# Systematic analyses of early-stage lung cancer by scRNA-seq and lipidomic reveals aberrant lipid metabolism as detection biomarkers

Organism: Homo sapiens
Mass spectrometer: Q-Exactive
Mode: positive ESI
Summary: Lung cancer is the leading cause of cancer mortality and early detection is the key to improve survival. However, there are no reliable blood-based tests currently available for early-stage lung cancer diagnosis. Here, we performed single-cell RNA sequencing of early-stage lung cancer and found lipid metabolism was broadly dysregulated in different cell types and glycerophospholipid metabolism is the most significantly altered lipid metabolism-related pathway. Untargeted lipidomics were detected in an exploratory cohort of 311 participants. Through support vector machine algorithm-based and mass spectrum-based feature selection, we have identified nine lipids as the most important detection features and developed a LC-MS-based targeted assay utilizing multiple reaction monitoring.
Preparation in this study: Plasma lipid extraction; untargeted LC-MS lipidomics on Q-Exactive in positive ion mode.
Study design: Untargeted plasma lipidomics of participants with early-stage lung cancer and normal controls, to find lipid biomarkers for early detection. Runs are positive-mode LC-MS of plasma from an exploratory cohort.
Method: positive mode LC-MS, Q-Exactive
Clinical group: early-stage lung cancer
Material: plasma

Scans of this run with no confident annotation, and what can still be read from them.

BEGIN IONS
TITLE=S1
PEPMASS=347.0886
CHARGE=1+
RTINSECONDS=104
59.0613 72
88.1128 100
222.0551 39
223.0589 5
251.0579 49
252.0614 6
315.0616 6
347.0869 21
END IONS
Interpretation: C16H15N2O7+; most likely C16H14N2O7 as [M+H]+. No structure assigned. Likely class: Benzene and substituted derivatives.
Candidates for C16H14N2O7 [M+H]+, with the chance of each: 0.27 COC(=O)c1c(C)nc(CO)c(C(=O)O)c1-c1ccccc1[N+](=O)[O-] | 0.03 COC(=O)c1c(C)nc(CO)c(C(=O)O)c1-c1cccc([N+](=O)[O-])c1 (in silico) | 0.03 COC(=O)c1c(CO)nc(C)c(C(=O)O)c1-c1ccccc1[N+](=O)[O-] (in silico) | 0.67 none of these
Peak assignments: 347.0869 precursor | 315.0616 C15H11N2O6+ (CH4O lost) | 251.0579 C12H11O6+ (C4H4N2O lost) | 222.0551 C14H8NO2+ | 59.0613 C2H7N2+

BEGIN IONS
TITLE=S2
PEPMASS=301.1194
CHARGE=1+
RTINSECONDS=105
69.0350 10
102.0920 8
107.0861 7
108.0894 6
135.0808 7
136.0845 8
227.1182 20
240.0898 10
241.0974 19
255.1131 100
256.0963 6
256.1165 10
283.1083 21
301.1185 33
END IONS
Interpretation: C16H17N2O4+; most likely C16H16N2O4 as [M+H]+. No structure assigned.
Peak assignments: 301.1185 precursor | 283.1083 C16H15N2O3+ (H2O lost) | 255.1131 C15H15N2O2+ (CH2O2 lost) | 241.0974 C14H13N2O2+ (C2H4O2 lost) | 240.0898 C14H12N2O2+• | 227.1182 C14H15N2O+ (C2H2O3 lost) | 135.0808 C9H11O+ | 107.0861 C8H11+ | 69.0350 C4H5O+

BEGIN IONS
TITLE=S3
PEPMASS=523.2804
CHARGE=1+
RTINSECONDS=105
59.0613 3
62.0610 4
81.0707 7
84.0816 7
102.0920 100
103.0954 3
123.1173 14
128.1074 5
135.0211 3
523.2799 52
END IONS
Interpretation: Low-mass fragments fit 123.1173 C9H15+, 84.0816 C5H10N+, 81.0707 C6H9+. Tentative formulas, best first: C30H39N2O6+, score 0.17. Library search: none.

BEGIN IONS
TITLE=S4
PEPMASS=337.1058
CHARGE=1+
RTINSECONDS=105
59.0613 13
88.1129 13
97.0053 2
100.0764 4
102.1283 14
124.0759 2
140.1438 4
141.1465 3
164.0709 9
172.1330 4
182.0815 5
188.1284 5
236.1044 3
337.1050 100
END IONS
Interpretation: Ion formula probably C15H22KO6+. Another ion of the same compound would help confirm this.

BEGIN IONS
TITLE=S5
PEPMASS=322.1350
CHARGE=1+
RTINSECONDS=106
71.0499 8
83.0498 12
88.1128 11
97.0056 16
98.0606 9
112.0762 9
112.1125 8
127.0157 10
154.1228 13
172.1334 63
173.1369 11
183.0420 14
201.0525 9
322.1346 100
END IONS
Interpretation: Low-mass fragments fit 112.1125 C7H14N+, 88.1128 C5H14N+. Formula: undetermined. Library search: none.

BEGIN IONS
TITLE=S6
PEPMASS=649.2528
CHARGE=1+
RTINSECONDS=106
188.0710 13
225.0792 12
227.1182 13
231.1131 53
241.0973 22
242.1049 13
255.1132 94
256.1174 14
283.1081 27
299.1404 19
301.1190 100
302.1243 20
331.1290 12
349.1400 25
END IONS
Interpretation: Ion formula probably C33H37N4O10+.
Peak assignments: 349.1400 C17H21N2O6+ | 301.1190 C16H17N2O4+ | 299.1404 C17H19N2O3+ | 283.1081 C16H15N2O3+ | 255.1132 C15H15N2O2+ | 242.1049 C11H16NO5+ | 241.0973 C14H13N2O2+ | 231.1131 C13H15N2O2+ | 227.1182 C14H15N2O+ | 225.0792 C12H9N4O+ | 188.0710 C11H10NO2+

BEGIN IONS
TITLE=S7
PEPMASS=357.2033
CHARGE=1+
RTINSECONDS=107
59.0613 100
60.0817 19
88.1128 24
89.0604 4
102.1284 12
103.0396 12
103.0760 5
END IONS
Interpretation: Low-mass fragments fit 103.0396 C4H7O3+, 102.1284 C6H16N+, 88.1128 C5H14N+, 60.0817 C3H10N+, 59.0613 C2H7N2+. Tentative formulas, best first: C17H29N2O6+, score 0.16. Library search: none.

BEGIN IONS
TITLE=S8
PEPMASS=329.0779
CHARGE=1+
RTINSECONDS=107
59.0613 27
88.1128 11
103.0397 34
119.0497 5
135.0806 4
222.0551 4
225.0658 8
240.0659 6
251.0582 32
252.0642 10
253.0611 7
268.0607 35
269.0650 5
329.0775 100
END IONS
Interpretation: Ion formula probably C16H13N2O6+.
Candidates, with the chance of each: 0.23 COC(=O)c1c(C)nc2c(c1-c1ccccc1[N+](=O)[O-])C(=O)OC2 as [M+H]+ | 0.18 COC(=O)c1c(C)nc(CO)c(C(=O)O)c1-c1ccccc1[N+](=O)[O-] as [M+H-H2O]+ | 0.03 COC(=O)c1c(C)nc2c(c1-c1cccc([N+](=O)[O-])c1)C(=O)OC2 as [M+H]+ | 0.56 none of these
Peak assignments: 329.0775 precursor | 268.0607 C15H10NO4+ (CH3NO2 lost) | 251.0582 C15H9NO3+• | 240.0659 C14H10NO3+ (C2H3NO3 lost) | 225.0658 C13H9N2O2+ | 222.0551 C14H8NO2+ | 119.0497 C8H7O+ | 103.0397 C4H7O3+

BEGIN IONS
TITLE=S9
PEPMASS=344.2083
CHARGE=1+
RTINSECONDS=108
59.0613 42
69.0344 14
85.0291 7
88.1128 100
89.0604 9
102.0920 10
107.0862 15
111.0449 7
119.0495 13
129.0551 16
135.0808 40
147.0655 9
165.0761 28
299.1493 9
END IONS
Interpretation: Ion formula probably C17H30NO6+. The call may need more than this one scan.
Peak assignments: 299.1493 C15H23O6+ (C2H7N lost) | 165.0761 C6H13O5+ | 147.0655 C6H11O4+ | 135.0808 C9H11O+ | 129.0551 C6H9O3+ | 119.0495 C8H7O+ | 111.0449 C6H7O2+ | 107.0862 C8H11+ | 102.0920 C5H12NO+ | 89.0604 C4H9O2+ | 88.1128 C5H14N+ | 85.0291 C4H5O2+ | 69.0344 C4H5O+

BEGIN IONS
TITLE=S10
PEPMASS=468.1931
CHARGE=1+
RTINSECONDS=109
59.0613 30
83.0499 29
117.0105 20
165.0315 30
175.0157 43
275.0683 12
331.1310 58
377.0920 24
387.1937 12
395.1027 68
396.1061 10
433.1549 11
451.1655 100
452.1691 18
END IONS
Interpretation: Low-mass fragments fit 59.0613 C2H7N2+. Tentative formulas, best first: C21H31N3O7P+, score 0.14; C20H30N5O6S+, score 0.10. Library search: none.

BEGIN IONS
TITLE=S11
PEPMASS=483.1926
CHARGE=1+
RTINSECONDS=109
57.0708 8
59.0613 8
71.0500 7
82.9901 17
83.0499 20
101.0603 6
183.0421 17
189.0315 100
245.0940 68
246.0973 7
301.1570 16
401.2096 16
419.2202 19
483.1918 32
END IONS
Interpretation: Reads as metal adduct ion.

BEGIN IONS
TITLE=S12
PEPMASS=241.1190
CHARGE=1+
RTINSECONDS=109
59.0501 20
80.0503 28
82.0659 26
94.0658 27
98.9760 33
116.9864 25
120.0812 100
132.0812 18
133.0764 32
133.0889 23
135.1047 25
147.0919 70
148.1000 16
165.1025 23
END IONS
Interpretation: Low-mass fragments fit 147.0919 C9H11N2+, 133.0764 C8H9N2+, 132.0812 C9H10N+, 120.0812 C8H10N+, 94.0658 C6H8N+, 82.0659 C5H8N+, 80.0503 C5H6N+, 59.0501 C3H7O+. Formula: undetermined. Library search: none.

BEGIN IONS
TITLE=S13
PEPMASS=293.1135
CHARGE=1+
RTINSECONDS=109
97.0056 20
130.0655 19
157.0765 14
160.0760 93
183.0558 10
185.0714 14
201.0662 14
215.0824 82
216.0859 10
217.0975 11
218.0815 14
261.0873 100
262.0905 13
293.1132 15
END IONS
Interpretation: Likely calcium adduct ion: CaC11H22N2O3Na+.

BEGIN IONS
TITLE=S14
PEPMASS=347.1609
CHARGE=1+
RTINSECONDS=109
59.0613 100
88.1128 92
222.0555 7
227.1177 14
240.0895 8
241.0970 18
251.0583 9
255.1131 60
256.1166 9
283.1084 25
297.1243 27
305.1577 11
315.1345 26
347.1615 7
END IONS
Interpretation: Ion formula probably C18H23N2O5+. The call may need more than this one scan.
Peak assignments: 347.1615 precursor | 315.1345 C17H19N2O4+ (CH4O lost) | 297.1243 C17H17N2O3+ (CH6O2 lost) | 283.1084 C16H15N2O3+ (C2H8O2 lost) | 255.1131 C15H15N2O2+ (C3H8O3 lost) | 241.0970 C14H13N2O2+ | 240.0895 C11H14NO5+ | 227.1177 C14H15N2O+ | 88.1128 C5H14N+ | 59.0613 C2H7N2+

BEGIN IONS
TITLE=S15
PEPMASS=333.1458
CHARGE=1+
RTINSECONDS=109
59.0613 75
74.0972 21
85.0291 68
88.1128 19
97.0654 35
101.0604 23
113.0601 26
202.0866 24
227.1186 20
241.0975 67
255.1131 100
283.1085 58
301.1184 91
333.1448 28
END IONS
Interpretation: C17H21N2O5+; most likely C17H20N2O5 as [M+H]+. No structure assigned.
Peak assignments: 333.1448 precursor | 301.1184 C16H17N2O4+ (CH4O lost) | 283.1085 C16H15N2O3+ (CH6O2 lost) | 255.1131 C15H15N2O2+ (C2H6O3 lost) | 241.0975 C14H13N2O2+ (C3H8O3 lost) | 227.1186 C14H15N2O+ | 202.0866 C12H12NO2+ | 113.0601 C6H9O2+ | 101.0604 C5H9O2+ | 97.0654 C6H9O+ | 88.1128 C5H14N+ | 85.0291 C4H5O2+ | 74.0972 C4H12N+ | 59.0613 C2H7N2+

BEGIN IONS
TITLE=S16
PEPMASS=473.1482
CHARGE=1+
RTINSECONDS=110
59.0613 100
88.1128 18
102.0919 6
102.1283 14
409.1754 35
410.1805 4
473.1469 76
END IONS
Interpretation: Low-mass fragments fit 102.1283 C6H16N+, 88.1128 C5H14N+, 59.0613 C2H7N2+. Formula: undetermined. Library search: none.

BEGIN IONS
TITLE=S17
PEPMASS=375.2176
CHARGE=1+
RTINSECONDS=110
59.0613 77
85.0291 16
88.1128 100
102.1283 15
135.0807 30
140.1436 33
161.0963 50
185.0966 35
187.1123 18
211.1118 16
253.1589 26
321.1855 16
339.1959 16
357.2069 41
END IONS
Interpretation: The ion is C22H31O5+. Likely class: Steroids and steroid derivatives.
Peak assignments: 357.2069 C22H29O4+ (H2O lost) | 339.1959 C22H27O3+ (2 H2O lost) | 321.1855 C22H25O2+ (3 H2O lost) | 253.1589 C18H21O+ | 211.1118 C15H15O+ | 187.1123 C13H15O+ | 185.0966 C13H13O+ | 161.0963 C11H13O+ | 135.0807 C9H11O+ | 85.0291 C4H5O2+

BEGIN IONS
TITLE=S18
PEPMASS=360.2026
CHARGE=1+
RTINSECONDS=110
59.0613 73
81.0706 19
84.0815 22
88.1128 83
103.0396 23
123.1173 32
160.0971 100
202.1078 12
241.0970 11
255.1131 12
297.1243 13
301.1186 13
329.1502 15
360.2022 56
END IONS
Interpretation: Ion formula probably C17H30NO7+. The call may need more than this one scan.
Peak assignments: 360.2022 precursor | 255.1131 C12H17NO5+• | 241.0970 C11H15NO5+• | 202.1078 C9H16NO4+ | 160.0971 C7H14NO3+ | 123.1173 C9H15+ | 103.0396 C4H7O3+ | 88.1128 C5H14N+ | 84.0815 C5H10N+ | 81.0706 C6H9+

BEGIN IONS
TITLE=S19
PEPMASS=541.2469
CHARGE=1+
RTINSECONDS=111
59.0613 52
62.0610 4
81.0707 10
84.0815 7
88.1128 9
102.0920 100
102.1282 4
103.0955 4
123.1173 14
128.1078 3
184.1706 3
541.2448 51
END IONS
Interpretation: Low-mass fragments fit 123.1173 C9H15+, 88.1128 C5H14N+, 84.0815 C5H10N+, 81.0707 C6H9+, 59.0613 C2H7N2+. Formula: undetermined. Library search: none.

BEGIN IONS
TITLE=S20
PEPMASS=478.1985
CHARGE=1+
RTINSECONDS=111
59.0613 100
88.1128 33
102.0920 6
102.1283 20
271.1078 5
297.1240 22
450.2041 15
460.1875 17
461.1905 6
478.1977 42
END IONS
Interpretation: Ion formula probably C26H28N3O6+. A better scan would help confirm this.
Peak assignments: 478.1977 precursor | 460.1875 C26H26N3O5+ (H2O lost) | 450.2041 C25H28N3O5+ (CO lost) | 297.1240 C17H17N2O3+ | 271.1078 C15H15N2O3+ | 102.1283 C6H16N+ | 102.0920 C5H12NO+ | 88.1128 C5H14N+ | 59.0613 C2H7N2+

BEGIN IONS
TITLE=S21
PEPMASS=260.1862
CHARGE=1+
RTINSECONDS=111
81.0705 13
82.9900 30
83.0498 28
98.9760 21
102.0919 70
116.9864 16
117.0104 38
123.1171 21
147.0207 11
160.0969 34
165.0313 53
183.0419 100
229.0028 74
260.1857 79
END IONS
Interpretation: Ion formula probably C13H26NO4+. Much of the strong signal is not assigned to this ion.

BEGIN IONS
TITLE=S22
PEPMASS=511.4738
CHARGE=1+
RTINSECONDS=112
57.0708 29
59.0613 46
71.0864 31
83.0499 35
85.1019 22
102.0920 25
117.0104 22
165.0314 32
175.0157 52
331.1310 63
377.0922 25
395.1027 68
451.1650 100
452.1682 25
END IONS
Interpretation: The ion is C32H63O4+. A better scan would help confirm this. Much of the strong signal is not assigned to this ion.

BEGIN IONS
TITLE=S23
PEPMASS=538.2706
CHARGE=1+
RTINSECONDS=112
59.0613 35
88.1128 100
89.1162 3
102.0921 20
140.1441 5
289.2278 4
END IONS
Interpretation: Low-mass fragments fit 140.1441 C9H18N+, 88.1128 C5H14N+, 59.0613 C2H7N2+. Formula: undetermined. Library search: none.

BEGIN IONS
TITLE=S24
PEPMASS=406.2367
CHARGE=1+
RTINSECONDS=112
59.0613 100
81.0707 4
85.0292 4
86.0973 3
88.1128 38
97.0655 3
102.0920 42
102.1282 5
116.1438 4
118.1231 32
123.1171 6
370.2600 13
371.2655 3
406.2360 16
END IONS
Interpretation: Neutral losses: HCl to 370.2600. Low-mass fragments fit 123.1171 C9H15+, 118.1231 C6H16NO+, 102.1282 C6H16N+, 88.1128 C5H14N+, 59.0613 C2H7N2+. Tentative formulas, best first: C18H36N3O5S+, score 0.11. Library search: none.

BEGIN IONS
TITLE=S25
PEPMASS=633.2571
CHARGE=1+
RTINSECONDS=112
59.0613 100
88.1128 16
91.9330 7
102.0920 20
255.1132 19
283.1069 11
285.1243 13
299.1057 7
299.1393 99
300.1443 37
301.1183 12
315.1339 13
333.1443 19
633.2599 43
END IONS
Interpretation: Ion formula probably C33H37N4O9+. The call may need more than this one scan.
Peak assignments: 633.2599 precursor | 301.1183 C16H17N2O4+ | 299.1393 C17H19N2O3+ | 299.1057 C16H15N2O4+ | 285.1243 C16H17N2O3+ | 255.1132 C15H15N2O2+ | 102.0920 C5H12NO+ | 88.1128 C5H14N+ | 59.0613 C2H7N2+

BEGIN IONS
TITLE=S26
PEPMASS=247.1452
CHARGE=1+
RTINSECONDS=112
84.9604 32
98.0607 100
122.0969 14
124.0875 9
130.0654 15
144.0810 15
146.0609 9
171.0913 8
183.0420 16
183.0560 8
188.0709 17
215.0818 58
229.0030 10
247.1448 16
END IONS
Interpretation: Ion formula probably C14H19N2O2+.
Peak assignments: 247.1448 precursor | 188.0709 C11H10NO2+ (C3H9N lost) | 171.0913 C11H11N2+ (C3H8O2 lost) | 146.0609 C9H8NO+ | 144.0810 C10H10N+ | 130.0654 C9H8N+ | 122.0969 C8H12N+ | 98.0607 C5H8NO+

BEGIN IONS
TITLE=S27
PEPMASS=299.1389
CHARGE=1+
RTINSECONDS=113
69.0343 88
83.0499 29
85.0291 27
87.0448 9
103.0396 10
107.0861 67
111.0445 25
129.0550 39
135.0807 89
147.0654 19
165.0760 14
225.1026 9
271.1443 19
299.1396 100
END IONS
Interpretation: Ion formula probably C17H19N2O3+. A better scan would help confirm this.
Peak assignments: 299.1396 precursor | 271.1443 C16H19N2O2+ (CO lost) | 225.1026 C14H13N2O+ (C3H6O2 lost) | 135.0807 C9H11O+ | 129.0550 C6H9O3+ | 111.0445 C6H7O2+ | 107.0861 C8H11+ | 103.0396 C4H7O3+ | 87.0448 C4H7O2+ | 85.0291 C4H5O2+ | 83.0499 C5H7O+ | 69.0343 C4H5O+

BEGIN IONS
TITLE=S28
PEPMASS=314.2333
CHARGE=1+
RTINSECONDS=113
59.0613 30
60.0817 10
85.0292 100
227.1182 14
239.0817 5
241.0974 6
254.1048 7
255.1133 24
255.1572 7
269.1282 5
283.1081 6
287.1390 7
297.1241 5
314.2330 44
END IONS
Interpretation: The ion is C17H32NO4+. Likely class: Fatty Acyls. A better scan would help confirm this.
Peak assignments: 314.2330 precursor | 85.0292 C4H5O2+ | 60.0817 C3H10N+

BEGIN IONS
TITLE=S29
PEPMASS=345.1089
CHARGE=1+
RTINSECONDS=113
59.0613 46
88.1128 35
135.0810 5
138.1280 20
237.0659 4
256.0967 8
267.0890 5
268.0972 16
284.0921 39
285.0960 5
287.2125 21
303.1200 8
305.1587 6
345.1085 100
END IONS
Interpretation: Ion formula probably C17H17N2O6+.
Candidates for C17H16N2O6 [M+H]+, with the chance of each: 0.47 Dehydronifedipine, COC(=O)c1c(C)nc(C)c(C(=O)OC)c1-c1ccccc1[N+](=O)[O-] | 0.53 none of these
Peak assignments: 345.1085 precursor | 284.0921 C16H14NO4+ (CH3NO2 lost) | 268.0972 C16H14NO3+ (CH3NO3 lost) | 267.0890 C13H15O6+ (C4H2N2 lost) | 256.0967 C15H14NO3+ (C2H3NO3 lost) | 237.0659 C14H9N2O2+ | 135.0810 C9H11O+ | 59.0613 C2H7N2+
